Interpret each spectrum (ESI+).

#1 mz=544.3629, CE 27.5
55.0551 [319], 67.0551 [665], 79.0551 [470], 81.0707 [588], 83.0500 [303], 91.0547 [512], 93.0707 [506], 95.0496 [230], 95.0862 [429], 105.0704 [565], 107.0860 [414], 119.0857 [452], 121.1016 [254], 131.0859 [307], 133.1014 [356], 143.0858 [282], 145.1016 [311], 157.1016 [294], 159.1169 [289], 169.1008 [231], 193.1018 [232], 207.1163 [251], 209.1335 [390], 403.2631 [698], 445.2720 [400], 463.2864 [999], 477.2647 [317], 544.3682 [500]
Small ions: 159.1169 C12H15+, 157.1016 C12H13+, 145.1016 C11H13+, 143.0858 C11H11+, 133.1014 C10H13+, 131.0859 C10H11+, 121.1016 C9H13+, 119.0857 C9H11+, 107.0860 C8H11+, 105.0704 C8H9+, 95.0862 C7H11+, 95.0496 C6H7O+, 91.0547 C7H7+. Commonly read as 91.0547 (benzyl or tropylium), though other structures fit.

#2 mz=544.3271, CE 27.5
79.0551 [97] = C6H7+, 81.0706 [307] = C6H9+, 83.0498 [143] = C5H7O+, 91.0549 [88] = C7H7+, 93.0704 [103] = C7H9+, 95.0860 [108] = C7H11+, 105.0703 [79] = C8H9+, 109.0653 [119] = C7H9O+, 111.0445 [82] = C6H7O2+, 119.0859 [76] = C9H11+, 131.0856 [77] = C10H11+, 137.0598 [354] = C8H9O2+, 155.0854 [129] = C12H11+, 159.1175 [79] = C12H15+, 169.1011 [118] = C13H13+, 197.0964 [103] = C14H13O+, 207.1167 [80] = C16H15+, 215.1055 [70], 221.1328 [74] = C17H17+, 413.2468 [75], 415.2655 [126], 417.2422 [92] = C28H33O3+, 433.2753 [100] = C29H37O3+, 441.2426 [454] = C30H33O3+, 459.2532 [999] = C30H35O4+ (loss of CH11NO3), 460.2545 [87], 477.2642 [346] = C30H37O5+ (loss of CH9NO2), 485.2171 [190]
Ion formula probably C31H46NO7+. Confidence 0.83.

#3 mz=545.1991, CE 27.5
69.0117 [9], 69.0160 [14], 69.0342 [7] = C4H5O+, 107.0495 [5] = C7H7O+, 137.0597 [6] = C8H9O2+, 203.0532 [7] = C6H12NaO6+, 329.0647 [5] = C15H14NaO7+, 365.1371 [5] = C20H22NaO5+, 391.1032 [7] = C19H19O9+, 545.1992 [999] = precursor
Ion formula C26H34NaO11+; adduct and structure open. Confidence 0.90.

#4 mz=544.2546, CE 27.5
79.0550 [52] = C6H7+, 81.0344 [45] = C5H5O+, 81.0705 [102] = C6H9+, 91.0551 [48] = C7H7+, 105.0705 [55] = C8H9+, 107.0494 [79] = C7H7O+, 107.0859 [43] = C8H11+, 109.0651 [62] = C7H9O+, 131.0860 [50] = C10H11+, 137.0598 [99] = C8H9O2+, 163.0762 [42] = C10H11O2+, 347.1635 [60], 375.1585 [68], 393.1691 [246] = C24H25O5+, 405.2072 [52] = C26H29O4+, 407.1860 [42] = C25H27O5+, 423.2159 [61], 435.1808 [99] = C26H27O6+, 449.1970 [46] = C27H29O6+ (loss of C2H9NO3), 453.1912 [999] = C26H29O7+ (loss of C3H9NO2), 454.1943 [81], 467.2061 [134] = C27H31O7+ (loss of C2H7NO2), 481.2218 [73] = C28H33O7+ (loss of CH5NO2), 483.2379 [345] = C28H35O7+ (loss of CH3NO2), 484.2402 [44], 509.2169 [377] = C29H33O8+ (loss of H2O + NH3)
C29H38NO9+; most likely C29H34O9 as [M+NH4]+. No structure assigned. Confidence 0.81.

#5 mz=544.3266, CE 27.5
55.0551 [174] = C4H7+, 67.0550 [346] = C5H7+, 79.0549 [265] = C6H7+, 81.0705 [311] = C6H9+, 91.0548 [332] = C7H7+, 93.0704 [425] = C7H9+, 95.0861 [528] = C7H11+, 105.0703 [468] = C8H9+, 107.0859 [329] = C8H11+, 119.0858 [380] = C9H11+, 121.1016 [196] = C9H13+, 131.0857 [237] = C10H11+, 133.1012 [243] = C10H13+, 143.0854 [239] = C11H11+, 145.1012 [311] = C11H13+, 147.1168 [175] = C11H15+, 157.1012 [312] = C12H13+, 159.1169 [299] = C12H15+, 169.1015 [193] = C13H13+, 171.1169 [191] = C13H15+, 207.1172 [172] = C16H15+, 351.1957 [204] = C23H27O3+, 431.2574 [269], 459.2527 [292] = C30H35O4+ (loss of CH11NO3), 477.2641 [477] = C30H37O5+ (loss of CH9NO2), 491.2794 [999] = C31H39O5+ (loss of 2 H2O + NH3), 495.2740 [308] = C30H39O6+ (loss of CH7NO), 509.2892 [495] = C31H41O6+ (loss of H2O + NH3)
Ion formula probably C31H46NO7+. Confidence 0.82.

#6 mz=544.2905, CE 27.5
69.9262 [679], 79.0549 [379] = C6H7+, 91.0548 [619] = C7H7+, 93.0706 [425] = C7H9+, 105.0703 [610] = C8H9+, 107.0861 [396] = C8H11+, 117.0703 [345] = C9H9+, 119.0861 [499] = C9H11+, 131.0858 [480] = C10H11+, 135.0808 [365] = C9H11O+, 143.0859 [350] = C11H11+, 145.1016 [405] = C11H13+, 147.0802 [359] = C10H11O+, 157.1017 [500] = C12H13+, 159.0808 [373] = C11H11O+, 161.0958 [396] = C11H13O+, 169.1012 [398] = C13H13+, 173.0963 [706] = C12H13O+, 209.1329 [395] = C16H17+, 211.1117 [410] = C15H15O+, 223.1108 [487], 445.2382 [445] = C29H33O4+ (loss of CH9NO4), 447.2516 [754], 463.2472 [543] = C29H35O5+ (loss of CH7NO3), 465.2624 [391], 473.2328 [855] = C30H33O5+ (loss of H9NO3), 491.2446 [999] = C30H35O6+ (loss of 2 H2O + NH3), 509.2528 [914] = C30H37O7+ (loss of H2O + NH3)
Ion formula probably C30H42NO8+. Confidence 0.83.

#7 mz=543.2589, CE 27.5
79.0549 [163] = C6H7+, 81.0706 [322] = C6H9+, 91.0548 [462] = C7H7+, 93.0705 [154] = C7H9+, 97.0289 [156] = C5H5O2+, 105.0703 [213] = C8H9+, 107.0860 [286] = C8H11+, 109.0652 [225] = C7H9O+, 115.0546 [194] = C9H7+, 117.0702 [436] = C9H9+, 119.0858 [331] = C9H11+, 131.0857 [141] = C10H11+, 135.0805 [262] = C9H11O+, 137.0598 [272] = C8H9O2+, 143.0857 [144] = C11H11+, 145.0649 [999] = C10H9O+, 145.1013 [168] = C11H13+, 147.0805 [470] = C10H11O+, 157.1013 [139] = C12H13+, 163.0754 [497] = C10H11O2+, 173.0599 [211] = C11H9O2+, 191.0703 [228] = C11H11O3+, 209.0806 [198] = C11H13O4+, 229.1588 [169] = C16H21O+, 257.1537 [258] = C17H21O2+, 447.2170 [142] = C28H31O5+ (loss of C2H8O4), 465.2274 [555] = C28H33O6+ (loss of C2H6O3), 483.2371 [181] = C28H35O7+ (loss of C2H4O2)
Ion formula probably C30H39O9+. Confidence 0.84.

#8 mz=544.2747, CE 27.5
55.0188 [42] = C3H3O+, 57.0344 [84] = C3H5O+, 69.0343 [92] = C4H5O+, 69.0707 [50] = C5H9+, 73.0292 [99] = C3H5O2+, 79.0549 [55] = C6H7+, 81.0705 [177] = C6H9+, 85.0291 [164] = C4H5O2+, 91.0548 [66] = C7H7+, 97.0289 [101] = C5H5O2+, 105.0703 [82] = C8H9+, 115.0393 [58] = C5H7O3+, 119.0859 [41] = C9H11+, 127.0391 [50] = C6H7O3+, 131.0858 [59] = C10H11+, 133.0495 [84] = C5H9O4+, 137.0598 [191] = C8H9O2+, 145.0495 [56] = C6H9O4+, 145.1012 [171] = C11H13+, 149.0597 [46] = C9H9O2+, 177.0911 [54] = C11H13O2+, 187.1481 [74] = C14H19+, 191.1064 [40] = C12H15O2+, 215.1434 [73] = C15H19O+, 233.1536 [999] = C15H21O2+
Ion formula probably C26H42NO11+. Confidence 0.83.

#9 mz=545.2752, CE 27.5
67.0551 [504] = C5H7+, 69.0344 [309] = C4H5O+, 69.0707 [324] = C5H9+, 79.0550 [417] = C6H7+, 81.0342 [851] = C5H5O+, 81.0706 [489] = C6H9+, 83.0498 [447] = C5H7O+, 91.0549 [589] = C7H7+, 93.0704 [773] = C7H9+, 95.0863 [564] = C7H11+, 105.0706 [522] = C8H9+, 107.0861 [358] = C8H11+, 109.0653 [320] = C7H9O+, 119.0859 [999] = C9H11+, 121.0654 [299] = C8H9O+, 131.0857 [352] = C10H11+, 133.1012 [649] = C10H13+, 139.0755 [354] = C8H11O2+, 143.0854 [378] = C11H11+, 145.1016 [386] = C11H13+, 147.1169 [360] = C11H15+, 157.1010 [372] = C12H13+, 159.1172 [295] = C12H15+, 239.1433 [328] = C17H19O+, 245.1545 [338] = C16H21O2+, 257.1540 [305] = C17H21O2+, 325.1794 [305] = C21H25O3+, 491.2432 [779] = C30H35O6+ (loss of 3 H2O)
C30H41O9+; most likely C30H40O9 as [M+H]+. No structure assigned. Confidence 0.84.

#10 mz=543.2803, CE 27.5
69.0343 [153] = C4H5O+, 79.0549 [202] = C6H7+, 81.0706 [892] = C6H9+, 85.0292 [132] = C4H5O2+, 91.0547 [184] = C7H7+, 105.0705 [241] = C8H9+, 107.0860 [197] = C8H11+, 109.0653 [286] = C7H9O+, 117.0701 [128] = C9H9+, 119.0858 [195] = C9H11+, 121.0652 [121] = C8H9O+, 129.0705 [122] = C10H9+, 133.1013 [201] = C10H13+, 135.0802 [130] = C9H11O+, 137.0598 [999] = C8H9O2+, 143.0857 [146] = C11H11+, 145.0642 [141] = C10H9O+, 147.0809 [133] = C10H11O+, 155.0858 [137] = C12H11+, 159.0809 [150] = C11H11O+, 161.0962 [434] = C11H13O+, 173.0962 [164] = C12H13O+, 185.0964 [126] = C13H13O+, 189.0916 [157] = C12H13O2+, 231.1017 [161] = C14H15O3+, 235.1693 [962] = C15H23O2+, 403.1898 [138], 449.1976 [194]
Ion formula probably C27H43O11+. Confidence 0.89.

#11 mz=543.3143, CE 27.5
105.0703 [5] = C8H9+, 203.0529 [16] = C6H12NaO6+, 363.2506 [24] = C20H36NaO4+, 381.2595 [45], 423.2667 [10], 513.3027 [13] = C25H46NaO9+ (loss of CH2O), 543.3138 [999] = precursor
C26H48NaO10+; most likely C26H48O10 as [M+Na]+. No structure assigned. Confidence 0.75.

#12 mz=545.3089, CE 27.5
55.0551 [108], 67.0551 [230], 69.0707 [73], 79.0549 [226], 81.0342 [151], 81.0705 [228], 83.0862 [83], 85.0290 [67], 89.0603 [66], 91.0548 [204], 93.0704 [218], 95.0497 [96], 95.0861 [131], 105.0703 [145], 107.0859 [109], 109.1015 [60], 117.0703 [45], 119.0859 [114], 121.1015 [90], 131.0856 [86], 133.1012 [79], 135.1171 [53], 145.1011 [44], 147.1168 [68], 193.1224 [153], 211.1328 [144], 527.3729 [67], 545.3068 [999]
Small ions: 147.1168 C11H15+, 145.1011 C11H13+, 135.1171 C10H15+, 133.1012 C10H13+, 131.0856 C10H11+, 121.1015 C9H13+, 119.0859 C9H11+, 117.0703 C9H9+, 109.1015 C8H13+, 107.0859 C8H11+, 105.0703 C8H9+, 95.0861 C7H11+, 95.0497 C6H7O+, 93.0704 C7H9+, 91.0548 C7H7+, 89.0603 C4H9O2+, 85.0290 C4H5O2+. Commonly read as 91.0548 (benzyl or tropylium), 89.0603 (polyethylene glycol unit), though other structures fit.

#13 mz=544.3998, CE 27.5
55.0550 [99] = C4H7+, 67.0551 [179] = C5H7+, 69.0707 [114] = C5H9+, 79.0549 [108] = C6H7+, 81.0706 [171] = C6H9+, 91.0549 [71] = C7H7+, 93.0703 [155] = C7H9+, 95.0862 [422] = C7H11+, 105.0703 [111] = C8H9+, 107.0861 [208] = C8H11+, 109.1016 [118] = C8H13+, 119.0859 [107] = C9H11+, 121.1018 [126] = C9H13+, 131.0854 [69] = C10H11+, 133.1013 [95] = C10H13+, 135.1171 [74] = C10H15+, 145.1014 [121] = C11H13+, 157.1010 [79] = C12H13+, 159.1167 [120] = C12H15+, 161.1324 [66] = C12H17+, 163.1483 [91] = C12H19+, 171.1166 [89] = C13H15+, 173.1326 [95] = C13H17+, 183.1168 [76] = C14H15+, 185.1328 [89] = C14H17+, 453.3357 [224] = C30H45O3+ (loss of C3H9NO2), 481.3311 [999] = C31H45O4+ (loss of C2H9NO), 482.3328 [104]
Ion formula probably C33H54NO5+. Confidence 0.90.
Chance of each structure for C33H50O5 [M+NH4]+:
  C=C(CCC(OC=O)C1CC(OC(C)=O)C2(C)C3=CCC4C(C)(CCC(O)C4(C)C)C3=CCC12C)C(C)C: 0.20
  dehydropachymic acid, C=C(CCC(C(=O)O)C1C(O)CC2(C)C3=CCC4C(C)(CCC(OC(C)=O)C4(C)C)C3=CCC12C)C(C)C: 0.09
  C=C(CCC(OC=O)C1C(O)CC2(C)C3=CCC4C(C)(CCC(OC(C)=O)C4(C)C)C3=CCC12C)C(C)C: 0.05
  other: 0.66

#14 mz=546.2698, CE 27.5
55.0551 [223] = C4H7+, 83.0498 [298] = C5H7O+, 103.0548 [79] = C8H7+, 131.0492 [122] = C9H7O+, 251.0700 [94] = C16H11O3+, 267.1022 [150] = C17H15O3+, 269.0798 [94], 279.0659 [98] = C17H11O4+, 283.0608 [85] = C16H11O5+, 285.0763 [118] = C16H13O5+, 295.0965 [233] = C18H15O4+, 297.0765 [134] = C17H13O5+, 297.1118 [78] = C18H17O4+, 299.0897 [96], 314.1124 [90], 325.1070 [213] = C19H17O5+, 329.1022 [451] = C18H17O6+, 351.1250 [92], 353.1386 [225] = C21H21O5+, 357.1325 [377], 359.1109 [79], 369.1309 [116], 371.1486 [458] = C21H23O6+, 383.1484 [699] = C22H23O6+, 401.1583 [999], 401.2037 [79], 424.1453 [93], 483.2000 [174]
Ion formula probably C29H40NO9+. Confidence 0.87.

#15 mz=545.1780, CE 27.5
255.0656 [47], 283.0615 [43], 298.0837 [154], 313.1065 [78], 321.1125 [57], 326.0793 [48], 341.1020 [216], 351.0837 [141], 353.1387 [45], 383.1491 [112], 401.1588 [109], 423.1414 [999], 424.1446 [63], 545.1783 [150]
No annotation.

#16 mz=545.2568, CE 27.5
275.0742 [9] = C9H16NaO8+, 335.0941 [53], 395.2000 [12], 413.2154 [18] = C19H34NaO8+, 527.2462 [123] = C24H40NaO11+ (loss of H2O), 528.2506 [9], 545.2568 [999] = precursor
Ion formula probably C24H42NaO12+. Confidence 0.87.
Chance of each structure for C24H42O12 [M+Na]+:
  CC1=CC(O)CC(C)(C)C1(O)CCC(C)OC1OC(COC2OCC(O)(CO)C2O)C(O)C(O)C1O: 0.13
  CC1=C(CCC(C)O)C(C)(C)CC(OC2OC(COC3OCC(O)C(O)C3O)C(O)C(O)C2O)C1O: 0.06
  other: 0.81

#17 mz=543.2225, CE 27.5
69.0329 [128] = C4H5O+, 81.0691 [348] = C6H9+, 91.0533 [191], 105.0686 [175], 109.0635 [238], 129.0681 [148], 131.0839 [148], 137.0598 [447] = C8H9O2+, 143.0856 [336] = C11H11+, 147.0804 [126] = C10H11O+, 157.1013 [139] = C12H13+, 159.0806 [204] = C11H11O+, 161.0962 [132] = C11H13O+, 169.1012 [147] = C13H13+, 173.0963 [140] = C12H13O+, 185.0962 [178] = C13H13O+, 187.1116 [138] = C13H15O+, 189.0910 [151] = C12H13O2+, 449.1964 [403] = C27H29O6+ (loss of C2H6O4), 451.2127 [214] = C27H31O6+ (loss of C2H4O4), 453.2299 [168], 467.2076 [271] = C27H31O7+ (loss of C2H4O3), 479.2070 [146] = C28H31O7+ (loss of CH2O2 + H2O), 497.2172 [391] = C28H33O8+ (loss of CH2O2), 499.2327 [999] = C28H35O8+ (loss of CO2), 507.2014 [170] = C29H31O8+ (loss of 2 H2O), 525.2119 [245] = C29H33O9+ (loss of H2O), 543.2230 [384] = precursor
C29H35O10+; most likely C29H34O10 as [M+H]+. No structure assigned. Confidence 0.73.

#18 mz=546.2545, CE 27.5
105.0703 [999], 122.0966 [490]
Small ions: 122.0966 C8H12N+, 105.0703 C8H9+.

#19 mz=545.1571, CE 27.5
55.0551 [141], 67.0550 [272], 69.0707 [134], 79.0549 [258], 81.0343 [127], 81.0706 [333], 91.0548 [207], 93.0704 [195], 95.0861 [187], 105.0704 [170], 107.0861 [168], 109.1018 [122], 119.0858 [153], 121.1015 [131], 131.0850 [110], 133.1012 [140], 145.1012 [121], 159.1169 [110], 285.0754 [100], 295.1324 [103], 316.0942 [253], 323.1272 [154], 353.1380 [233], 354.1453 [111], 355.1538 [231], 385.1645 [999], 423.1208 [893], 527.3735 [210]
Small ions: 159.1169 C12H15+, 145.1012 C11H13+, 133.1012 C10H13+, 121.1015 C9H13+, 119.0858 C9H11+, 109.1018 C8H13+, 107.0861 C8H11+, 105.0704 C8H9+, 95.0861 C7H11+, 93.0704 C7H9+, 91.0548 C7H7+. Commonly read as 91.0548 (benzyl or tropylium), though other structures fit.

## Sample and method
Organism listed for the study: Schisandra chinensis
Mass spectrometer: Q Exactive
Title: Reference metabolome of Schisandra chinensis, several tissues, redundant spectra removed
